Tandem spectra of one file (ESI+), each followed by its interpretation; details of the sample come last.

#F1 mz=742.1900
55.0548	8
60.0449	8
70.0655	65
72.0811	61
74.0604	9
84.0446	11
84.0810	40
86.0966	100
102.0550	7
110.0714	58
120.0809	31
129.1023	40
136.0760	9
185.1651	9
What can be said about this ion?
Small ions: 136.0760 C8H10NO+, 120.0809 C8H10N+, 110.0714 C5H8N3+, 102.0550 C4H8NO2+, 86.0966 C5H12N+, 84.0810 C5H10N+, 84.0446 C4H6NO+, 74.0604 C3H8NO+, 72.0811 C4H10N+, 70.0655 C4H8N+, 60.0449 C2H6NO+, 55.0548 C4H7+. Formula: undetermined. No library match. tR 4.4 min.

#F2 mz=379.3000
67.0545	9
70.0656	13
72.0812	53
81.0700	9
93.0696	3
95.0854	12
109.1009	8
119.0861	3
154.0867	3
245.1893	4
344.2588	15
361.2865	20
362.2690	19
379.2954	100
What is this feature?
Small ions: 154.0867 C8H12NO2+, 119.0861 C9H11+, 109.1009 C8H13+, 95.0854 C7H11+, 93.0696 C7H9+, 81.0700 C6H9+, 72.0812 C4H10N+, 70.0656 C4H8N+, 67.0545 C5H7+. Formula: undetermined. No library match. tR 4.4 min.

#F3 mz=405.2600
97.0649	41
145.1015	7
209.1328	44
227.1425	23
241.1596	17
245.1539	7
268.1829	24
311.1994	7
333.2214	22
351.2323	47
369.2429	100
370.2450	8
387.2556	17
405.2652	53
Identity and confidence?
Small ions: 145.1015 C11H13+, 97.0649 C6H9O+. Formula: undetermined. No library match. tR 4.4 min.

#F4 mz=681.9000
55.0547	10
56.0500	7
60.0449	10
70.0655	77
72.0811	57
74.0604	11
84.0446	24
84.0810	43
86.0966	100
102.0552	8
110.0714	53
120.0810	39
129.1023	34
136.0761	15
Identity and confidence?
Small ions: 136.0761 C8H10NO+, 120.0810 C8H10N+, 110.0714 C5H8N3+, 102.0552 C4H8NO2+, 86.0966 C5H12N+, 84.0810 C5H10N+, 84.0446 C4H6NO+, 74.0604 C3H8NO+, 72.0811 C4H10N+, 70.0655 C4H8N+, 60.0449 C2H6NO+, 56.0500 C3H6N+, 55.0547 C4H7+. Formula: undetermined. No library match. tR 4.5 min.

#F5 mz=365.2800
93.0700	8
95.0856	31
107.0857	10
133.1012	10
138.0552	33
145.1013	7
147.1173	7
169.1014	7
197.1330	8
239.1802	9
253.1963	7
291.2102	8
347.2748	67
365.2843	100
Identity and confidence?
Small ions: 147.1173 C11H15+, 145.1013 C11H13+, 138.0552 C7H8NO2+, 133.1012 C10H13+, 107.0857 C8H11+, 95.0856 C7H11+, 93.0700 C7H9+. Formula: undetermined. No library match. tR 4.5 min.

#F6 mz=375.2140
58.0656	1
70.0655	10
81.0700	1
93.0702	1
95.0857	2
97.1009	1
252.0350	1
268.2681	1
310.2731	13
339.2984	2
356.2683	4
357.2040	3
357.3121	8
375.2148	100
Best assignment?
Precursor loses H2O to 357.2040. Small ions: 97.1009 C7H13+, 95.0857 C7H11+, 93.0702 C7H9+, 81.0700 C6H9+, 70.0655 C4H8N+, 58.0656 C3H8N+. Formula: undetermined. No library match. tR 4.5 min.

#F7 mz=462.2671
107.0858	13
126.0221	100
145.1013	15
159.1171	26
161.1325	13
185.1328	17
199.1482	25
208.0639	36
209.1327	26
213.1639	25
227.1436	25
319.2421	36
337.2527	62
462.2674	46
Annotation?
Tentative composition C26H40NO4S+. tR 4.5 min.
Peak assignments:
  462.2674: precursor
  337.2527: C24H33O+
  319.2421: C24H31+
  227.1436: C16H19O+
  213.1639: C16H21+
  209.1327: C16H17+
  208.0639: C7H14NO4S+
  199.1482: C15H19+
  185.1328: C14H17+
  161.1325: C12H17+
  159.1171: C12H15+
  145.1013: C11H13+
  126.0221: C2H8NO3S+
  107.0858: C8H11+

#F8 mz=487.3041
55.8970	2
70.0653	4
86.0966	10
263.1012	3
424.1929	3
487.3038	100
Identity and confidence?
Small ions: 86.0966 C5H12N+, 70.0653 C4H8N+. Formula: undetermined. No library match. tR 4.5 min.

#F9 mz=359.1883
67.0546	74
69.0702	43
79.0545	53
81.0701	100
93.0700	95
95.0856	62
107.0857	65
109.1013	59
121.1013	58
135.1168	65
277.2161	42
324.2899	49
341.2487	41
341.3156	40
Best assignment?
Small ions: 135.1168 C10H15+, 121.1013 C9H13+, 109.1013 C8H13+, 107.0857 C8H11+, 95.0856 C7H11+, 93.0700 C7H9+, 81.0701 C6H9+, 79.0545 C6H7+, 69.0702 C5H9+, 67.0546 C5H7+. Formula: undetermined. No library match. tR 4.6 min.

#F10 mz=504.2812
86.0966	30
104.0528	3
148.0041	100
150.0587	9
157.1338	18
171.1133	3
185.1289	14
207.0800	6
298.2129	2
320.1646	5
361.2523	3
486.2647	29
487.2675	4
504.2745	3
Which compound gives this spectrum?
Tentative composition C25H38N5O6+. The call may need more than this one scan. tR 4.6 min.
Chance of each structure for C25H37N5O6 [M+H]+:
  0.12 CC(C)CC(N)C(=O)N1CCCC1C(=O)NC(Cc1ccccc1)C(=O)NC(CCC(N)=O)C(=O)O (in silico)
  0.03 CCC(C)C(N)C(=O)N1CCCC1C(=O)NC(Cc1ccccc1)C(=O)NC(CCC(N)=O)C(=O)O (in silico)
  0.85 not listed
Peak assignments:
  207.0800: C15H11O+
  185.1289: C9H17N2O2+
  157.1338: C8H17N2O+
  86.0966: C5H12N+

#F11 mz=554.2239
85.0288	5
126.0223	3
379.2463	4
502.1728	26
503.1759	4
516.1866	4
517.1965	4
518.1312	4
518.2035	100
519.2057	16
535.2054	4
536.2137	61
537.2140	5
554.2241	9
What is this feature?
Precursor loses H2O to 536.2137, 2 H2O to 518.2035. Small ions: 85.0288 C4H5O2+. Formula: undetermined. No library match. tR 4.6 min.

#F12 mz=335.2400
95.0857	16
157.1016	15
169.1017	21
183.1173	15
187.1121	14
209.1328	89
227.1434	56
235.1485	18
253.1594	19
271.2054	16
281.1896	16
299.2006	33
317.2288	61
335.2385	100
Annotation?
Precursor loses H2O to 317.2288. Small ions: 95.0857 C7H11+. Formula: undetermined. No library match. tR 4.6 min.

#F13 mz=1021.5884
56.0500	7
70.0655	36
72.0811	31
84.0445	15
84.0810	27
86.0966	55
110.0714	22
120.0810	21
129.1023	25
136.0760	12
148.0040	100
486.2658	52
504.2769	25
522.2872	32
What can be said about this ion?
Tentative composition C52H90N2NaO12S2+. A better scan would help confirm this. tR 4.6 min.
Chance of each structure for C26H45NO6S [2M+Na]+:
  0.30 Taurodeoxycholic acid, CC(CCC(=O)NCCS(=O)(=O)O)C1CCC2C3CCC4CC(O)CCC4(C)C3CC(O)C12C
  0.04 Taurochenodeoxycholic acid, CC(CCC(=O)NCCS(=O)(=O)O)C1CCC2C3C(O)CC4CC(O)CCC4(C)C3CCC12C
  0.03 CC(CCC(=O)NCCS(=O)(=O)O)C1CCC2C1C(C)CC1C2C(O)CC2CC(O)CCC21C
  0.63 not listed
Peak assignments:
  136.0760: C8H10NO+
  120.0810: C8H10N+
  86.0966: C5H12N+
  84.0810: C5H10N+
  84.0445: C4H6NO+
  72.0811: C4H10N+
  70.0655: C4H8N+
  56.0500: C3H6N+

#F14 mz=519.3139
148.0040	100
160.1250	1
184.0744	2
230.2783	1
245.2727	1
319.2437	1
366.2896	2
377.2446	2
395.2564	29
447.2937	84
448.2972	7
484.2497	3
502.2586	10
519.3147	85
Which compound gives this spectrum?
Ion formula C24H48NaO10+; adduct and structure open. Another ion of the same compound would help confirm this. tR 4.6 min.

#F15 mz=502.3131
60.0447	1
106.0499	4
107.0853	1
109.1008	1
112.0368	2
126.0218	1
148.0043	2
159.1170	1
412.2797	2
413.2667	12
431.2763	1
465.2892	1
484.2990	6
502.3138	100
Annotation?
[M+Na]+ of C27H45NO6; probably Ala-CA, CC(NC(=O)CCC(C)C1CCC2C3C(O)CC4CC(O)CCC4(C)C3CC(O)C12C)C(=O)O or a near isomer. tR 4.7 min.
Chance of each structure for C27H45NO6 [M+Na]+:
  0.10 Ala-CA, CC(NC(=O)CCC(C)C1CCC2C3C(O)CC4CC(O)CCC4(C)C3CC(O)C12C)C(=O)O
  0.90 not listed
Peak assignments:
  502.3138: precursor
  431.2763: C24H40NaO5+ (C3H5NO lost)
  413.2667: C24H38NaO4+ (C3H7NO2 lost)
  159.1170: C12H15+
  112.0368: C3H7NNaO2+
  109.1008: C8H13+
  107.0853: C8H11+
  106.0499: C3H8NO3+
  60.0447: C2H6NO+

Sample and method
Organism: Mus musculus
Acquired on: Q Exactive
Sample metadata: method: reverse phase C18, positive ESI, Q Exactive; extract: methanol-water (1:1)
Dataset: ABX 3D Mouse Plates 1-16
Keywords: 3DMouse
